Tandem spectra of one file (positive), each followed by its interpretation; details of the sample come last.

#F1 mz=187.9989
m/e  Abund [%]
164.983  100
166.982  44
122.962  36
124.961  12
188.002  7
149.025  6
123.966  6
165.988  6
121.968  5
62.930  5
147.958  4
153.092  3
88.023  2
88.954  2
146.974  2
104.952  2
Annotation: Likely inorganic or metal-containing ion. tR 314 s.

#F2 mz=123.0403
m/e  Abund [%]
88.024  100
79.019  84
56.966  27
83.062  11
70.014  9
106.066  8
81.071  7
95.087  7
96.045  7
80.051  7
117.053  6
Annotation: No formula scored well. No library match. tR 315 s.

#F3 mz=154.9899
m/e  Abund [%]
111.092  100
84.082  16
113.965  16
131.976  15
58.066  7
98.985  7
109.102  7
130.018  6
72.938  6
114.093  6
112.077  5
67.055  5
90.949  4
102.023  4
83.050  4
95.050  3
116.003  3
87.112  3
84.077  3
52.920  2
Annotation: No formula scored well. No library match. tR 316 s.

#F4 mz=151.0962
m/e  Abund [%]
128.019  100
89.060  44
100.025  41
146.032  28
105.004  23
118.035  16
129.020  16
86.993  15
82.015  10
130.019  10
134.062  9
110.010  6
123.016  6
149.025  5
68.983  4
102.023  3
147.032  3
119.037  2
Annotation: Composition C6H15O4+; not identified further. Some main peaks are unassigned, so the spectrum may be mixed. tR 316 s.

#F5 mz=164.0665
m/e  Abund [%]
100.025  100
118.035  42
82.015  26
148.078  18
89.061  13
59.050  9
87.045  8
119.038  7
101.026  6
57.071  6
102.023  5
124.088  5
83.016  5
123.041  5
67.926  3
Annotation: Probably not a sample metabolite as such: magnesium adduct ion, MgC6H10N3O+. tR 316 s.

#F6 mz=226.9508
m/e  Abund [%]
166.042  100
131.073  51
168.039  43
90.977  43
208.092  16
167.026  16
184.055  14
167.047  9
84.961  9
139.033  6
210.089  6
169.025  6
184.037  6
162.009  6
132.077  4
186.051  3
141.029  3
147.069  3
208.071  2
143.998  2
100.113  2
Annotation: Likely inorganic or metal-containing ion. This scan alone may not settle the call. tR 317 s.

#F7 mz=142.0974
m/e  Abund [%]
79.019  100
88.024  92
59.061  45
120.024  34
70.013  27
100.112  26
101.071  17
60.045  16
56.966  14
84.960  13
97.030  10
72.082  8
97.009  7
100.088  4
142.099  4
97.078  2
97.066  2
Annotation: Ion C6H12N3O+, likely [M+H]+ of C6H11N3O; structure open. Some main peaks are unassigned, so the spectrum may be mixed. tR 318 s.

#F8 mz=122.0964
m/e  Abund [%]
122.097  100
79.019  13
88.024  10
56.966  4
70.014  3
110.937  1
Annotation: Ion formula probably C8H12N+. This scan alone may not settle the call. tR 318 s.

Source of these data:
Organism listed for the study: Law enforcement seizures, Powder
Run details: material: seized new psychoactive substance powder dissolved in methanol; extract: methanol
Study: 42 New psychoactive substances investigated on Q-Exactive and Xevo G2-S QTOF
